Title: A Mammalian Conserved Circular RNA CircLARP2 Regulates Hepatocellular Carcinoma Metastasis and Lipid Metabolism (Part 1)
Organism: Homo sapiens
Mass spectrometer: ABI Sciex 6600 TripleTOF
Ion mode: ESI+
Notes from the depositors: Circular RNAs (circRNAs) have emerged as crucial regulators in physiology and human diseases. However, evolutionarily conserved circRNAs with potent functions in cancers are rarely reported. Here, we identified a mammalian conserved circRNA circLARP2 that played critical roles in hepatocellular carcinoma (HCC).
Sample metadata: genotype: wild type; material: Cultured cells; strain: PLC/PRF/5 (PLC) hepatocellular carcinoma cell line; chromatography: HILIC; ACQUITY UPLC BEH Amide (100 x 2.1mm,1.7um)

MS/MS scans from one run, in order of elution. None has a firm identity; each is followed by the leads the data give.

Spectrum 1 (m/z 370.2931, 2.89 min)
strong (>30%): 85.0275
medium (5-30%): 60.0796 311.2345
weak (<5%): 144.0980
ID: Ion C21H40NO4+, likely [M]+ of C21H40NO4; structure open. Class: Fatty Acyls.
Fragment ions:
60.0796: C3H10N+
85.0275: C4H5O2+

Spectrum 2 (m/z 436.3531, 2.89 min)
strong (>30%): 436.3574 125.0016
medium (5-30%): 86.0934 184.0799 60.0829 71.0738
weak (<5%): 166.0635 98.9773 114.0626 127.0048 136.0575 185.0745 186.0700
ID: Tentative composition C23H51NO4P+.

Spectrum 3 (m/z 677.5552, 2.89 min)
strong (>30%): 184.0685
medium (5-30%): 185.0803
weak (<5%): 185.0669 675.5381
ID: Tentative composition C37H78N2O6P+. This scan alone may not settle the call.

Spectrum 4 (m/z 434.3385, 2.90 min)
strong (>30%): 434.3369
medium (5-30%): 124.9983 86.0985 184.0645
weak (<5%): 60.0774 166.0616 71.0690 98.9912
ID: Ion formula C23H49NO4P+; adduct and structure open. This scan alone may not settle the call.
Chance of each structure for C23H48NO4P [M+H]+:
oleylphosphocholine, CCCCCCCCC=CCCCCCCCCOP(=O)([O-])OCC[N+](C)(C)C 0.27
other 0.73
Fragment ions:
124.9983: C2H6O4P+
166.0616: C5H13NO3P+
434.3369: C23H49NO4P+ precursor

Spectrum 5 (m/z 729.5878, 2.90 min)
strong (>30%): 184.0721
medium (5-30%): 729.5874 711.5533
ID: Probably SM 36:2;O2, C41H81N2O6P, as [M+H]+. This scan alone may not settle the call.
Fragment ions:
184.0721: C5H15NO4P+
729.5874: C41H82N2O6P+ precursor

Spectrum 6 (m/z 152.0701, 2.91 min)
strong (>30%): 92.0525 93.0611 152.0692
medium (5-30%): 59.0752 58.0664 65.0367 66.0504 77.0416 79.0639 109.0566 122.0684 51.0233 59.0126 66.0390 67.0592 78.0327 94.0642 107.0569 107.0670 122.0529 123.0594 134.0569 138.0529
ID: Ion formula C8H10NO2+; adduct and structure open. Some main peaks are unassigned, so the spectrum may be mixed.

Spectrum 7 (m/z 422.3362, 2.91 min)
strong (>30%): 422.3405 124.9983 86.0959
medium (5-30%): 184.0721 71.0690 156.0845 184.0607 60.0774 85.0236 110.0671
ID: Tentatively 3-[hexadecoxy(hydroxy)phosphoryl]oxypropyl-trimethylazanium, CCCCCCCCCCCCCCCCOP(=O)([O-])OCCC[N+](C)(C)C or a related isomer (C22H48NO4P, [M+H]+). Class: Organonitrogen compounds.
Fragment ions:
86.0959: C5H12N+
124.9983: C2H6O4P+
184.0721: C5H15NO4P+
422.3405: C22H49NO4P+ precursor

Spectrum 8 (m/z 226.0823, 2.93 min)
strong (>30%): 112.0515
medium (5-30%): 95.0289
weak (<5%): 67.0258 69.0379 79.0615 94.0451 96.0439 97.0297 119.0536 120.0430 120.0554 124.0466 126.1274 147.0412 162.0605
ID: Tentative composition C9H12N3O4+.
Fragment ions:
96.0439: C5H6NO+
120.0430: C7H6NO+
120.0554: C6H6N3+

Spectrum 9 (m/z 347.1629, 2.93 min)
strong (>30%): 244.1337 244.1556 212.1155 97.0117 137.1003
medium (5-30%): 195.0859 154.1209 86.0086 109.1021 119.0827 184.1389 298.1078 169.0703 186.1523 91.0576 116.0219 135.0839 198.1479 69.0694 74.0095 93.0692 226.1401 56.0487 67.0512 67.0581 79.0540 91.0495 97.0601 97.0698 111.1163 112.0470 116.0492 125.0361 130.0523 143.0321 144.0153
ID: Small ions: 116.0492 C8H6N+, 111.1163 C8H15+, 109.1021 C8H13+, 79.0540 C6H7+, 69.0694 C5H9+, 56.0487 C3H6N+.

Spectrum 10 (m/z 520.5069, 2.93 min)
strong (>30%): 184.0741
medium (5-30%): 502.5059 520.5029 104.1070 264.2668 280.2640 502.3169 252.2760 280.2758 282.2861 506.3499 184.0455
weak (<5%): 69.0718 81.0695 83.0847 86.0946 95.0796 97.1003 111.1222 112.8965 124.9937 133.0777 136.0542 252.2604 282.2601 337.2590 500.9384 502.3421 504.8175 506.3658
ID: Ranked ion formulas (unconfirmed): C34H66NO2+ (score 0.56, explains 40%). Assuming C34H66NO2+: main product ions: 280.2640 C18H34NO+, 264.2668 C18H34N+, 104.1070 C5H14NO+. The spectrum may be mixed.

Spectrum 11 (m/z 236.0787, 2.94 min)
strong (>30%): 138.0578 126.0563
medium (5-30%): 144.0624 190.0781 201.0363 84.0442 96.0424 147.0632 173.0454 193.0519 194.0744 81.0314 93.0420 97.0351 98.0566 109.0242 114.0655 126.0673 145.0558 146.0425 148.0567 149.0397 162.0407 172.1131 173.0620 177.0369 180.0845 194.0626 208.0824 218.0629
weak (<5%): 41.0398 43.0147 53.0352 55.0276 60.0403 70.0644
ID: Tentative composition C9H10N5O3+. This scan alone may not settle the call. Some main peaks are unassigned, so the spectrum may be mixed.

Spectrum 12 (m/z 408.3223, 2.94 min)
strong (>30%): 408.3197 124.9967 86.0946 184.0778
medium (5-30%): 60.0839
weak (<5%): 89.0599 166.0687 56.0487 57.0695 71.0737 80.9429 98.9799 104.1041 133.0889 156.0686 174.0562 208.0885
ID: Ion formula C21H47NO4P+; adduct and structure open. This scan alone may not settle the call. Some main peaks are unassigned, so the spectrum may be mixed.

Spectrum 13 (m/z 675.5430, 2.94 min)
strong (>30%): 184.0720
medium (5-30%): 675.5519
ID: Ion formula C37H76N2O6P+; adduct and structure open. This scan alone may not settle the call.
Fragment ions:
184.0720: C5H15NO4P+

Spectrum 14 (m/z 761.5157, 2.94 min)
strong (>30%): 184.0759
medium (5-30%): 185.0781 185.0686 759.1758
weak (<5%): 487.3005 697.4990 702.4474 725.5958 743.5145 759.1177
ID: A weak lead: SM 38:8;O3, C43H73N2O7P, [M+H]+. This scan alone may not settle the call.
Fragment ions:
184.0759: C12H10NO+
185.0686: C4H14N2O4P+
702.4474: C40H65NO7P+ (C3H9N lost)
743.5145: C43H72N2O6P+ (H2O lost)

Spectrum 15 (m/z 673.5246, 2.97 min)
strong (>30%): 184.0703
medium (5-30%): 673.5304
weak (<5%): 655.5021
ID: Tentative composition C37H74N2O6P+. This scan alone may not settle the call.

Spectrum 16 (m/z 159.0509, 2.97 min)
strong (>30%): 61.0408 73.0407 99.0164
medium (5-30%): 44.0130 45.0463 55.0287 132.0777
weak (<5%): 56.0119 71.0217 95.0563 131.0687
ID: [M+H]+ of C4H6N4O3; best candidate, uncertain: Allantoin, NC(=O)NC1N=C(O)N=C1O. Class: Azoles. This scan alone may not settle the call.
Chance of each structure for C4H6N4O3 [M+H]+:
Allantoin, NC(=O)NC1N=C(O)N=C1O 0.70
5-diazenyl-6-hydroxy-1,3-diazinane-2,4-dione, N=NC1C(=O)NC(=O)NC1O 0.05
(5-hydroxy-2-oxo-1H-imidazol-3-yl)urea, NC(=O)Nn1cc(O)[nH]c1=O 0.05
other 0.20
Fragment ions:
44.0130: CH2NO+
55.0287: C2H3N2+
73.0407: C2H5N2O+ (C2H2N2O2 lost)
